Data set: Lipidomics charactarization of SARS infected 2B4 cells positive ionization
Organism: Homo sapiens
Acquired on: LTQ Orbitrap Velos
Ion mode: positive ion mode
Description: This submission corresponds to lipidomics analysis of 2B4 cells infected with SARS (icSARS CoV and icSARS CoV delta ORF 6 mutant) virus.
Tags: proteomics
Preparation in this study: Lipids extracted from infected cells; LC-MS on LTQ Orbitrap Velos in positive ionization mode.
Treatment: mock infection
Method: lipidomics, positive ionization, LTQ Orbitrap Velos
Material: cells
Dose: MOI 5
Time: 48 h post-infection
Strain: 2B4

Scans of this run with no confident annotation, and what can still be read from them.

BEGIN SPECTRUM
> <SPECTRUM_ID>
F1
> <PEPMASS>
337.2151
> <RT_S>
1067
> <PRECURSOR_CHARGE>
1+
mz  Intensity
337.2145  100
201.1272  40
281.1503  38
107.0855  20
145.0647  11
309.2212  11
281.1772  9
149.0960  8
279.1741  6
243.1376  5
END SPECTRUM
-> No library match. No formula scored well. Neutral losses: CO to 309.2212. Small ions: 149.0960 C10H13O+, 107.0855 C8H11+.

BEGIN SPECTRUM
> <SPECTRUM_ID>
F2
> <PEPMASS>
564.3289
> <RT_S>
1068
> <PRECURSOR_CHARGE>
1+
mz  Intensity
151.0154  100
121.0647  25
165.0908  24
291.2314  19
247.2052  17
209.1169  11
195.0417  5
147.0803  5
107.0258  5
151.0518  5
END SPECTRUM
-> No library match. Candidate ion formulas, none certain: C27H51NO9P+, score 0.79. If right, neutral C27H50NO9P, [M+H]+. Assuming C27H51NO9P+: fragment formulas: 291.2314 C19H31O2+, 247.2052 C17H27O+, 209.1169 C12H17O3+, 195.0417 C6H12O5P+, 165.0908 C10H13O2+, 151.0518 C5H12O3P+, 151.0154 C4H8O4P+, 147.0803 C10H11O+, 121.0647 C8H9O+.

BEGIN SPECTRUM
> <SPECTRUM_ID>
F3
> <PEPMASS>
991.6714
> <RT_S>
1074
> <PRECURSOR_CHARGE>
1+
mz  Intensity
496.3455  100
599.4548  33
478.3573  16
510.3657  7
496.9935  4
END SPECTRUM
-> Tentatively the lipid LPC 16:0 (C24H50NO7P, [2M+H]+). Another ion of the same compound would help confirm this.
Peaks:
- m/z 599.4548 C31H69O6P2+
- m/z 478.3573 C25H54NO3P2+

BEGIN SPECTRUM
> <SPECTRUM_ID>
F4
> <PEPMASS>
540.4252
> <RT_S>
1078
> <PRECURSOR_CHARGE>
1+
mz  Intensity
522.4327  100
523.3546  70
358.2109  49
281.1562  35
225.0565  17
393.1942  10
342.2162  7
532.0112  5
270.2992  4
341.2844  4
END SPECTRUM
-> Best ion formula, uncertain: C31H58NO6+. Some main peaks are unassigned, so the spectrum may be mixed.

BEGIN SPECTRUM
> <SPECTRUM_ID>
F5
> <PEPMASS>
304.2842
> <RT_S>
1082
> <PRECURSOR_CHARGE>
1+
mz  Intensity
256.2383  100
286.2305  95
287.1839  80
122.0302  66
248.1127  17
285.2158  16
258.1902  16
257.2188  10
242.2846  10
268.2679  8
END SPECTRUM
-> Best ion formula, uncertain: C17H38NO3+. Some main peaks are unassigned, so the spectrum may be mixed.

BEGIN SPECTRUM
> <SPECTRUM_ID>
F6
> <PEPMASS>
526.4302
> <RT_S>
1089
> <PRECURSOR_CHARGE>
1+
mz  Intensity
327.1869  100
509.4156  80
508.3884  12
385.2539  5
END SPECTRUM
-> Composition C27H60NO8+; not identified further. This scan alone may not settle the call.

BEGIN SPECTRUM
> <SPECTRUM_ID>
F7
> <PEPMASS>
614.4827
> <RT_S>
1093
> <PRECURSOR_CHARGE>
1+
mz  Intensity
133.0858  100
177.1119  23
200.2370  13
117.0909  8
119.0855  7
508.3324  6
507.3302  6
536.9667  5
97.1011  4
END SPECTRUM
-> Ion C31H68NO10+, likely [M+NH4]+ of C31H64O10; structure open. Class: Organooxygen compounds.
Peaks:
- m/z 200.2370 C13H30N+
- m/z 177.1119 C8H17O4+
- m/z 133.0858 C6H13O3+
- m/z 119.0855 C9H11+
- m/z 117.0909 C6H13O2+
- m/z 97.1011 C7H13+
Possible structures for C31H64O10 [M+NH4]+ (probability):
- CCCCCCCCCCCCCOCCOCCOCCOCCOCCOCCOCCOCCOCCO, p=41%
- CC(C)CCCCCCCCCCOCCOCCOCCOCCOCCOCCOCCOCCOCCO, p=10%
- CCCCCCCCCCC(C)COCCOCCOCCOCCOCCOCCOCCOCCOCCO, p=4%
- other, p=45%

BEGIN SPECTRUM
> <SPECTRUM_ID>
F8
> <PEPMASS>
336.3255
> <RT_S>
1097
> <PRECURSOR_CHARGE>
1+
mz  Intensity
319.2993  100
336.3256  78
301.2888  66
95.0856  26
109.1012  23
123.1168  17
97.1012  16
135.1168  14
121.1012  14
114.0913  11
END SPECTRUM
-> Composition C22H42NO+; not identified further.
Peaks:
- m/z 336.3256 C22H42NO+ (precursor)
- m/z 319.2993 C22H39O+
- m/z 301.2888 C22H37+
- m/z 135.1168 C10H15+
- m/z 123.1168 C9H15+
- m/z 121.1012 C9H13+
- m/z 114.0913 C6H12NO+
- m/z 109.1012 C8H13+
- m/z 97.1012 C7H13+
- m/z 95.0856 C7H11+

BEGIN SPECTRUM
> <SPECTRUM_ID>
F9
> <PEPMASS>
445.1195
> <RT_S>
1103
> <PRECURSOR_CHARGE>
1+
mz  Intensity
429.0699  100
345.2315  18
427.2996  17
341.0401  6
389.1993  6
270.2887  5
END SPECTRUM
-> Likely siloxane background ion. This scan alone may not settle the call.

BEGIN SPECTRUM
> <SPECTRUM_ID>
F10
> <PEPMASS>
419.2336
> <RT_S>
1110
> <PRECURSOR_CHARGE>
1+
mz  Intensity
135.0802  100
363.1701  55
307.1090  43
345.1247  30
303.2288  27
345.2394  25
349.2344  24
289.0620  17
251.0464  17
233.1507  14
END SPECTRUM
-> Ion C24H36O4P+, likely [M+H]+ of C24H35O4P; structure open.

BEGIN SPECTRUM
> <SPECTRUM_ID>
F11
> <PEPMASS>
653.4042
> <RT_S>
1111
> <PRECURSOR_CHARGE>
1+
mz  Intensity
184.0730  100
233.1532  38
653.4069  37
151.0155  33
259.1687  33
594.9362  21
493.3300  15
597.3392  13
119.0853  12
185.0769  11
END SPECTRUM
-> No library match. No formula scored well. Small ions: 119.0853 C9H11+.

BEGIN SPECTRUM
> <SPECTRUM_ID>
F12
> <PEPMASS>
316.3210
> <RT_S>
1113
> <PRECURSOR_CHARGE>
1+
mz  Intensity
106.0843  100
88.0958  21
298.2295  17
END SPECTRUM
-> Best ion formula, uncertain: C19H42NO2+. This scan alone may not settle the call. Some main peaks are unassigned, so the spectrum may be mixed.

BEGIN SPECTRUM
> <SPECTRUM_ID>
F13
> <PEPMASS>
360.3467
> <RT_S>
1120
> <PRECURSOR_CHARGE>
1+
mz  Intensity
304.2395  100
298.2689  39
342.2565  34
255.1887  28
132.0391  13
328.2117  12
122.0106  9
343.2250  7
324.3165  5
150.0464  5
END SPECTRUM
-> Best ion formula, uncertain: C21H46NO3+. Some main peaks are unassigned, so the spectrum may be mixed.

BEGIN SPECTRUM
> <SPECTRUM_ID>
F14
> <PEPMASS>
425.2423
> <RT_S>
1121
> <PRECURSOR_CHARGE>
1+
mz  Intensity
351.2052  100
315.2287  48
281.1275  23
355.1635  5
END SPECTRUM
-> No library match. Candidate ion formulas, none certain: C25H33N2O4+, score 0.71. If right, neutral C25H32N2O4, [M+H]+. Assuming C25H33N2O4+: fragment formulas: 355.1635 C20H23N2O4+, 351.2052 C22H27N2O2+, 281.1275 C17H17N2O2+.

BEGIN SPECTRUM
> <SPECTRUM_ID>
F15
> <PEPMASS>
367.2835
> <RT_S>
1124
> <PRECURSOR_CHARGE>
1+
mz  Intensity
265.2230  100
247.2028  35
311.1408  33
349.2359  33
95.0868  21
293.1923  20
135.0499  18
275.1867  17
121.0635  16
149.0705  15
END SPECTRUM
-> Best ion formula, uncertain: C22H39O4+. This scan alone may not settle the call. Some main peaks are unassigned, so the spectrum may be mixed.

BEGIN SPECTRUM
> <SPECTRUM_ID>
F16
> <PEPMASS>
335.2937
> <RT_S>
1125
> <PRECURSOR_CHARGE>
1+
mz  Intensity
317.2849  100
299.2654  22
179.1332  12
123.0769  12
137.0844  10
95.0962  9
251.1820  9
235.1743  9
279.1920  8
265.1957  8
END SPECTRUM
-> Best ion formula, uncertain: C22H39O2+.

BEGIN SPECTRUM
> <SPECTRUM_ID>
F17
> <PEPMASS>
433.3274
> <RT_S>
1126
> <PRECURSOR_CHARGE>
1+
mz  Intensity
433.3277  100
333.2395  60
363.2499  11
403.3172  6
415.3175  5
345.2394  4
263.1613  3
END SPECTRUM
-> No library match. Candidate ion formulas, none certain: C25H46NaO4+, score 0.30.

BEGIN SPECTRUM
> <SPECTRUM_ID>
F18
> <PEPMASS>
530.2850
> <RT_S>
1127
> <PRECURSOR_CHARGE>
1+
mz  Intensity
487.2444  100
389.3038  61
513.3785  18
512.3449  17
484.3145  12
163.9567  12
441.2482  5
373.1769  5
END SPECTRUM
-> Ion C24H46NNaO8P+, likely [M+Na]+ of C24H46NO8P; structure open. Class: Glycerophospholipids. This scan alone may not settle the call.
Peaks:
- m/z 487.2444 C22H41NaO8P+
- m/z 373.1769 C18H30O6P+
Possible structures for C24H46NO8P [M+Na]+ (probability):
- CCCCCCCCC=CCCCCCCCC(=O)OCC(COP(=O)(O)OCCN)OC=O (in silico), p=6%
- CCCCCCCCC=CCCCCCCCC(=O)OC(COC=O)COP(=O)(O)OCCN (in silico), p=4%
- other, p=90%

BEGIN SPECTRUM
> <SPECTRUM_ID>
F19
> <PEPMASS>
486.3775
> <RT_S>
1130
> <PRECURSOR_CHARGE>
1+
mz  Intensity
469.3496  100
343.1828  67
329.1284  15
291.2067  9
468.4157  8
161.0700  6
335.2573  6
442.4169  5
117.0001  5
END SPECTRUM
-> Best ion formula, uncertain: C27H52NO6+. This scan alone may not settle the call.

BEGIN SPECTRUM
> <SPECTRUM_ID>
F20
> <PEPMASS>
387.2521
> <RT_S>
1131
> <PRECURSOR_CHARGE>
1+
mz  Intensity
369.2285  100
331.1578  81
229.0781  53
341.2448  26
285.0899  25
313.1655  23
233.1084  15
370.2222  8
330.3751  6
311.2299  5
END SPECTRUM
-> Best ion formula, uncertain: C24H35O4+. This scan alone may not settle the call. Some main peaks are unassigned, so the spectrum may be mixed.

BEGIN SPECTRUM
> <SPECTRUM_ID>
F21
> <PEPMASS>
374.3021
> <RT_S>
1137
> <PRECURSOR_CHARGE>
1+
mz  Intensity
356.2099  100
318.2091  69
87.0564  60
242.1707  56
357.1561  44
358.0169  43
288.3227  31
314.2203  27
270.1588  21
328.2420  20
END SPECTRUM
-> Best ion formula, uncertain: C22H41NNaO2+. Another ion of the same compound would help confirm this. Some main peaks are unassigned, so the spectrum may be mixed.

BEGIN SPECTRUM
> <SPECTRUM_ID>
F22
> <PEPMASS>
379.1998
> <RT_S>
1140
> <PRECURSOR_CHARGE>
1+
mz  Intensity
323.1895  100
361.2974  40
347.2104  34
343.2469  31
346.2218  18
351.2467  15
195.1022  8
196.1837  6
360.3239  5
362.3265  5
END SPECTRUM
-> Best ion formula, uncertain: C20H33ClNaO3+. Another ion of the same compound would help confirm this. Some main peaks are unassigned, so the spectrum may be mixed.

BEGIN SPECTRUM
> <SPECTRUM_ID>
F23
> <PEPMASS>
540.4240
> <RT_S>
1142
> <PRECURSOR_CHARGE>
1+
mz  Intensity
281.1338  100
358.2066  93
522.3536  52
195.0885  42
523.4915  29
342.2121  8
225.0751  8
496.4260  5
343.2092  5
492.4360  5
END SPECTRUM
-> Best ion formula, uncertain: C31H58NO6+.

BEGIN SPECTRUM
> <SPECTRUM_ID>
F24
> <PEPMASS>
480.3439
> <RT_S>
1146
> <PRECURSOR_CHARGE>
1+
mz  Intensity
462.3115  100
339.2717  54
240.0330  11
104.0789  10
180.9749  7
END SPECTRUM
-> Composition C24H51NO6P+; not identified further. Class: Glycerophospholipids. This scan alone may not settle the call.

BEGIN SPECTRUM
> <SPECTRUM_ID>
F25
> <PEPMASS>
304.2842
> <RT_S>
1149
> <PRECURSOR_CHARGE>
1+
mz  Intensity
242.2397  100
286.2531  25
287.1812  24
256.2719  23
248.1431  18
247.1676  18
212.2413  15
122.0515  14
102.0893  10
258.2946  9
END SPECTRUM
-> Composition C17H38NO3+; not identified further. This scan alone may not settle the call. Some main peaks are unassigned, so the spectrum may be mixed.

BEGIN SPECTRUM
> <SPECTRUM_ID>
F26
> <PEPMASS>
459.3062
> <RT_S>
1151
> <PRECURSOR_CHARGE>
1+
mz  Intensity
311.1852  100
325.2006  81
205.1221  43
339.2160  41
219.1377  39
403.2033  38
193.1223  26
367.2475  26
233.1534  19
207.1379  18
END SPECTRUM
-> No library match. Candidate ion formulas, none certain: C23H43N2O7+, score 0.63; C26H44NaO5+, score 0.11. If right, neutral C23H42N2O7, [M+H]+. Assuming C23H43N2O7+: main product ions: 367.2475 C21H35O5+, 339.2160 C19H31O5+, 325.2006 C18H29O5+, 311.1852 C17H27O5+, 233.1534 C15H21O2+, 219.1377 C14H19O2+, 207.1379 C13H19O2+, 205.1221 C13H17O2+, 193.1223 C12H17O2+.

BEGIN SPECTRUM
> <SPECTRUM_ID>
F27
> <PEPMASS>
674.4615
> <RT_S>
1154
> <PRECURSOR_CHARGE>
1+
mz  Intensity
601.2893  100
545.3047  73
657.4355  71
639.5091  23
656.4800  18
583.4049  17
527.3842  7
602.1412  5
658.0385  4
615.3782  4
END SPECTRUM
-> Best ion formula, uncertain: C39H64NO8+. This scan alone may not settle the call. Some main peaks are unassigned, so the spectrum may be mixed.

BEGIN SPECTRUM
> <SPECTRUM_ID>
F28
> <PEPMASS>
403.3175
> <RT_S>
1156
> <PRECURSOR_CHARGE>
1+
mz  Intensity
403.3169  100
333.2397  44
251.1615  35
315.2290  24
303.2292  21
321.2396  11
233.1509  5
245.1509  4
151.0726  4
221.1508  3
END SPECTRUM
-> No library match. Candidate ion formulas, none certain: C24H44NaO3+, score 0.22.

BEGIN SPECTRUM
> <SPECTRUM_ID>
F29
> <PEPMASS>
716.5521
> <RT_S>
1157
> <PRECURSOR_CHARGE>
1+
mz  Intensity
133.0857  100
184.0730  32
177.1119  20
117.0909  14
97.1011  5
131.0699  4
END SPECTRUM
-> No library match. No formula scored well. Small ions: 133.0857 C6H13O3+, 117.0909 C6H13O2+, 97.1011 C7H13+. Possible markers: 133.0857 (polyethylene glycol unit).

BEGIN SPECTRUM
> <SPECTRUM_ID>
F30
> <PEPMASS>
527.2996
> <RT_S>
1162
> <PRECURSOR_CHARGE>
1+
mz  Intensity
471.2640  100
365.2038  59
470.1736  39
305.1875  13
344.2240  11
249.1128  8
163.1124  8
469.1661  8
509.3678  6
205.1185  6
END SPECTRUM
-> Best ion formula, uncertain: C31H43O7+. This scan alone may not settle the call. Some main peaks are unassigned, so the spectrum may be mixed.
